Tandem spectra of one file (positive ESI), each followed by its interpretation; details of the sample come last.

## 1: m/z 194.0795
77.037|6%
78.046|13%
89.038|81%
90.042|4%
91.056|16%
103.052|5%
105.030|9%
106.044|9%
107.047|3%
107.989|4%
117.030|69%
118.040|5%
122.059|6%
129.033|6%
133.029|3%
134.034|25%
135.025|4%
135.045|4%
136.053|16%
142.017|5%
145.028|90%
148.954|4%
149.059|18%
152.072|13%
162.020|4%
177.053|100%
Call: [M+H]+ of C10H11NO3; a weak lead is Ferulamide, COc1cc(C=CC(N)=O)ccc1O or something close to it. A better scan would help confirm this. Confidence 0.58. Elutes at 105 s.
Annotated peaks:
  m/z 177.053 C10H9O3+ loss of NH3
  m/z 152.072 C8H10NO2+ loss of C2H2O
  m/z 149.059 C9H9O2+ loss of CH3NO
  m/z 145.028 C9H5O2+ loss of CH7NO
  m/z 135.045 C8H7O2+ loss of C2H5NO
  m/z 129.033 C9H5O+ loss of CH7NO2
  m/z 122.059 C7H8NO+ loss of C3H4O2
  m/z 91.056 C7H7+
  m/z 89.038 C7H5+
  m/z 77.037 C6H5+
Candidates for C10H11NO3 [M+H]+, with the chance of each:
  Ferulamide, COc1cc(C=CC(N)=O)ccc1O (0.40)
  not listed (0.60)

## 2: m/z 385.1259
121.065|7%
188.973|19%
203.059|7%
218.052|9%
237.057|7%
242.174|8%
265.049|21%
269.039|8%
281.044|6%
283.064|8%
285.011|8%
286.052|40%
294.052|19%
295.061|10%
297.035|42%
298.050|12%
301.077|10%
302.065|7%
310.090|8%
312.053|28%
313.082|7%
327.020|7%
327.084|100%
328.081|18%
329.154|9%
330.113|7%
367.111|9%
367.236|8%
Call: [M+H]+ of C21H20O7; a weak lead is COc1c2c(c(O)c3c(=O)c4c(OC)cccc4oc13)C1CCCC(C)(O2)O1 or something close to it. Confidence 0.59. Elutes at 179 s.
Annotated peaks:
  m/z 327.084 C18H15O6+ loss of C3H6O
  m/z 295.061 C17H11O5+ loss of C4H10O2
  m/z 281.044 C16H9O5+
  m/z 265.049 C16H9O4+
  m/z 237.057 C15H9O3+
  m/z 121.065 C8H9O+
Candidates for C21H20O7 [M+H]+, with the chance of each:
  COc1c2c(c(O)c3c(=O)c4c(OC)cccc4oc13)C1CCCC(C)(O2)O1 (0.46)
  COc1c2c(c(OC)c3c(=O)c4c(O)cccc4oc13)C1CCCC(C)(O2)O1 (in silico) (0.03)
  not listed (0.51)

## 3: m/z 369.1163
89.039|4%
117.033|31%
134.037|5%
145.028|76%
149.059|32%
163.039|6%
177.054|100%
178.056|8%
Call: [M+H]+ of C17H20O9; best candidate, uncertain: 3-O-Feruloylquinic acid, COc1cc(C=CC(=O)OC2CC(O)(C(=O)O)CC(O)C2O)ccc1O. Confidence 0.68. Elutes at 121 s.
Annotated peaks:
  m/z 177.054 C10H9O3+
  m/z 163.039 C9H7O3+
  m/z 149.059 C9H9O2+
  m/z 145.028 C9H5O2+
  m/z 117.033 C8H5O+
  m/z 89.039 C7H5+
Candidates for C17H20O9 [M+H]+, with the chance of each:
  3-O-Feruloylquinic acid, COc1cc(C=CC(=O)OC2CC(O)(C(=O)O)CC(O)C2O)ccc1O (0.68)
  COc1ccc(C=CC(=O)OC2CC(O)(C(=O)O)CC(O)C2O)cc1O (0.08)
  4-Feruloylquinic acid, COc1cc(C=CC(=O)OC2C(O)CC(O)(C(=O)O)CC2O)ccc1O (0.04)
  not listed (0.20)

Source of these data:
MS platform: Maxis II HD Bruker q-TOF
This injection: material: (E)-3-(4-hydroxy-3-methoxyphenyl)prop-2-enamide; run type: standard
Dataset: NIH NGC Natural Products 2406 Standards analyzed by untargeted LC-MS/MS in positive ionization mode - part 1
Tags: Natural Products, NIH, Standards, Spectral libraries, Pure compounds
